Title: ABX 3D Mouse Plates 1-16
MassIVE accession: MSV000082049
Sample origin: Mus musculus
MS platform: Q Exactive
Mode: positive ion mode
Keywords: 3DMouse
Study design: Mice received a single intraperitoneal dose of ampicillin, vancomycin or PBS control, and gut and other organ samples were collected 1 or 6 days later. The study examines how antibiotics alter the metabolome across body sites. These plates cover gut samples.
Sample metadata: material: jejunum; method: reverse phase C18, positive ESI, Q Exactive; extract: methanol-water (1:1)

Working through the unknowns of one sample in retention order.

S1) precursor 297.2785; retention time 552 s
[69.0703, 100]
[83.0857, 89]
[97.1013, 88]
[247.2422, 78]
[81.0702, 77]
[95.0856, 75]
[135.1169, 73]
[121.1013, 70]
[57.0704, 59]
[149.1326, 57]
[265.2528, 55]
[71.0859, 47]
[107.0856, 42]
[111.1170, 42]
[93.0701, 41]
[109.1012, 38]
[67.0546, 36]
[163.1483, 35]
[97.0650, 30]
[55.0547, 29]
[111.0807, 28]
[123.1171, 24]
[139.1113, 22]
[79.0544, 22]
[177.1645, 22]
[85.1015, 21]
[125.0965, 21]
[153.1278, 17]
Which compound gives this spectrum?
A weak lead: FA 18:1 methyl ester, C19H36O2, [M+H]+. (p = 0.65)

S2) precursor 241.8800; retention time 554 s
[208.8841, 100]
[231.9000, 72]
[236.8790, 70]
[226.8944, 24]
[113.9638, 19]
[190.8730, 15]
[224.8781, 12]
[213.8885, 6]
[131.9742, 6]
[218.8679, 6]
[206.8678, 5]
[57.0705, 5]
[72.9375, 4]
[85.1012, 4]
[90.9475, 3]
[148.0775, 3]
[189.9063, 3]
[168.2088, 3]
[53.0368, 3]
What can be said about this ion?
Likely inorganic or metal-containing ion. (p = 0.80)

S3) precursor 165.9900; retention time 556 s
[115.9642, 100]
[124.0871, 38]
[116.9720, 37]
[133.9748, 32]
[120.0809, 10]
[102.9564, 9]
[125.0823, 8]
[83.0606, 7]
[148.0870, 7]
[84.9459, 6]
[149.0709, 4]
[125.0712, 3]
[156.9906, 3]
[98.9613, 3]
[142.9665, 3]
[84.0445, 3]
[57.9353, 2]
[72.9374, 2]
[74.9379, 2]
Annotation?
Likely inorganic or metal-containing ion. (p = 0.80)

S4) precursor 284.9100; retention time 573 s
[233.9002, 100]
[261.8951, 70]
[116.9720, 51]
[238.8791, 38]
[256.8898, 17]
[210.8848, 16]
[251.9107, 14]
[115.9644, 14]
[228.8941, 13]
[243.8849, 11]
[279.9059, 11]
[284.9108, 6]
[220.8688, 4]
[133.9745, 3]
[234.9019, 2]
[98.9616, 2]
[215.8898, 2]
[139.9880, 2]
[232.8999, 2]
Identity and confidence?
Likely inorganic or metal-containing ion. (p = 0.80)

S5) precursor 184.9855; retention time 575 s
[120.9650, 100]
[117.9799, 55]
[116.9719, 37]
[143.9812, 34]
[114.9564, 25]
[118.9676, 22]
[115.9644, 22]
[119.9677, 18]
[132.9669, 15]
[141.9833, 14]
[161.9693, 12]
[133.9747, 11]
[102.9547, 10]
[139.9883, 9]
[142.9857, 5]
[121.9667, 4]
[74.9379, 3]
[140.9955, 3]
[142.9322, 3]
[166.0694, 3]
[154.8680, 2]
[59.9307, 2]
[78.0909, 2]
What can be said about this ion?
Likely inorganic or metal-containing ion. A better scan would help confirm this. (p = 0.78)

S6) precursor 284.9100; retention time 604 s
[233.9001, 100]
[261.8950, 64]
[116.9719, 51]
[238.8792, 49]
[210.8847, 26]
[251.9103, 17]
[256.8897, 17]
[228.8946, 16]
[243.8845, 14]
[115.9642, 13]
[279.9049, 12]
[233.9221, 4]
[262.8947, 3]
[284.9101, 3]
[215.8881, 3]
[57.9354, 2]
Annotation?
Likely inorganic or metal-containing ion. (p = 0.80)

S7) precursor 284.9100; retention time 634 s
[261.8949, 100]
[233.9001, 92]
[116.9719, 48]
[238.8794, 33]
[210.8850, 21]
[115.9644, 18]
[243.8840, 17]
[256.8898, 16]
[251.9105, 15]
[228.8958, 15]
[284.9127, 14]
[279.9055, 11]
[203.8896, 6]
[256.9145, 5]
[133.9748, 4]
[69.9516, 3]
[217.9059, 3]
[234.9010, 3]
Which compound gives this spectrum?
Likely inorganic or metal-containing ion. (p = 0.80)

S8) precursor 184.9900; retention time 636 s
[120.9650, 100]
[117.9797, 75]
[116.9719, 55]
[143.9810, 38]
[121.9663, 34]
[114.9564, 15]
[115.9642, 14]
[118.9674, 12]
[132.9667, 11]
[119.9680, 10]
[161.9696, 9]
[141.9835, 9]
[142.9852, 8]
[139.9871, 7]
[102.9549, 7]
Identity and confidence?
Likely inorganic or metal-containing ion. (p = 0.80)

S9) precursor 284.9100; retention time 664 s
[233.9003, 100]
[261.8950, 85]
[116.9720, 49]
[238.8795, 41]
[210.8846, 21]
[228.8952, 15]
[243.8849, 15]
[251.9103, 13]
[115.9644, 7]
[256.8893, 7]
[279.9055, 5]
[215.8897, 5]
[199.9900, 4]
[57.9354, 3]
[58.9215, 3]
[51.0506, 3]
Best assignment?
Likely inorganic or metal-containing ion. (p = 0.80)

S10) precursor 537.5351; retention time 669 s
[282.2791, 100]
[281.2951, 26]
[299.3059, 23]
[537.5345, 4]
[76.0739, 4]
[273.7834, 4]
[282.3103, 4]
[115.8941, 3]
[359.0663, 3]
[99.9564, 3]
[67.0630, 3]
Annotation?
Fragment formulas: 299.3059 C18H39N2O+, 282.2791 C18H36NO+, 281.2951 C18H37N2+. [M+H]+ of C34H68N2O2; a weak lead is N-[2-(hexadecanoylamino)ethyl]hexadecanamide, CCCCCCCCCCCCCCCC(=O)NCCNC(=O)CCCCCCCCCCCCCCC or something close to it. Likely class: Fatty Acyls. (p = 0.55).
Ranked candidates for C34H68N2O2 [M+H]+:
  0.55 N-[2-(hexadecanoylamino)ethyl]hexadecanamide, CCCCCCCCCCCCCCCC(=O)NCCNC(=O)CCCCCCCCCCCCCCC
  0.04 2-hexyl-N-[2-(2-hexyldecanoylamino)ethyl]decanamide, CCCCCCCCC(CCCCCC)C(=O)NCCNC(=O)C(CCCCCC)CCCCCCCC
  0.41 other

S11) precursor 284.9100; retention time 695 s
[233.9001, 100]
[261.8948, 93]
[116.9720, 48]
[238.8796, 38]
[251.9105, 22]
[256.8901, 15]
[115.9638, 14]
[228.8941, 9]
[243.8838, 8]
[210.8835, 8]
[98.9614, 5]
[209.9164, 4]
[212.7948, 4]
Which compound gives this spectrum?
Likely inorganic or metal-containing ion. (p = 0.80)

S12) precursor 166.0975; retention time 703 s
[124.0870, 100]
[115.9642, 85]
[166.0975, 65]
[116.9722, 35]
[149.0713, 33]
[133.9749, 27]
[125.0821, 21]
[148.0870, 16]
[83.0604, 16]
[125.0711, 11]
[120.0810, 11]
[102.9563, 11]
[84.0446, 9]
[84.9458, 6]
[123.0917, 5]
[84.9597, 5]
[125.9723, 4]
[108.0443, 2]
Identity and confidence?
Composition C8H12N3O+; not identified further. A better scan would help confirm this.

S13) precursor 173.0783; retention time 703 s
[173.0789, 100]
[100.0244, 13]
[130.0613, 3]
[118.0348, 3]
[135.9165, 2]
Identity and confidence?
Likely inorganic or metal-containing ion. A better scan would help confirm this. (p = 0.78)

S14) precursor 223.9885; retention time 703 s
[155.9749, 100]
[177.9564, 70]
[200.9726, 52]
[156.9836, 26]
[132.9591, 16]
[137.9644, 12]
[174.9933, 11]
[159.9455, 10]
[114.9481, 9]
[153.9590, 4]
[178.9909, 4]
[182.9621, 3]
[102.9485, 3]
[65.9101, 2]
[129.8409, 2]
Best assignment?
Likely inorganic or metal-containing ion. (p = 0.80)

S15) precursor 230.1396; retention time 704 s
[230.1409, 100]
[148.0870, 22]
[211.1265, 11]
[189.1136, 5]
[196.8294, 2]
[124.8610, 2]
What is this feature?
Fragments: 189.1136 C10H13N4+, 148.0870 C8H10N3+. C12H16N5+; most likely C12H15N5 as [M+H]+. No structure assigned. (p = 0.81)

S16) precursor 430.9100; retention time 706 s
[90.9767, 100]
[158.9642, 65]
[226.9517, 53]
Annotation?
Likely inorganic or metal-containing ion. (p = 0.80)

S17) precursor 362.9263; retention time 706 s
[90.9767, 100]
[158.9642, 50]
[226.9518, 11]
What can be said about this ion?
Likely salt cluster ion: C5H5O10Na6+. (p = 0.94)

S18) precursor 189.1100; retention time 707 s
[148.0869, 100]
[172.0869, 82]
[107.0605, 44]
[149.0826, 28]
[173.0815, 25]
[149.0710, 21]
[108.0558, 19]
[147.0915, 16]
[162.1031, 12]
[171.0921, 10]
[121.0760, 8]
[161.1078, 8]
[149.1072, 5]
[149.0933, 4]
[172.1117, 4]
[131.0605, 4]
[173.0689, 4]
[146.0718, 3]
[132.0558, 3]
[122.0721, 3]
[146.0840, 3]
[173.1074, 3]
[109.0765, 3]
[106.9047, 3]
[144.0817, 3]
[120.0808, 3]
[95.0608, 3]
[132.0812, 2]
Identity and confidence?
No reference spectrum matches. No formula scored well. Small ions: 121.0760 C7H9N2+, 108.0558 C5H6N3+, 107.0605 C6H7N2+.

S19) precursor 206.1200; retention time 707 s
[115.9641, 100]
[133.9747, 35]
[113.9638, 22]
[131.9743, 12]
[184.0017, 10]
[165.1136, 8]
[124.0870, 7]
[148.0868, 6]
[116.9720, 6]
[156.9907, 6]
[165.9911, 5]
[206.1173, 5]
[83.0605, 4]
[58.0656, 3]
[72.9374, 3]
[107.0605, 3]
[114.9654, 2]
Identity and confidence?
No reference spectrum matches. No formula scored well.
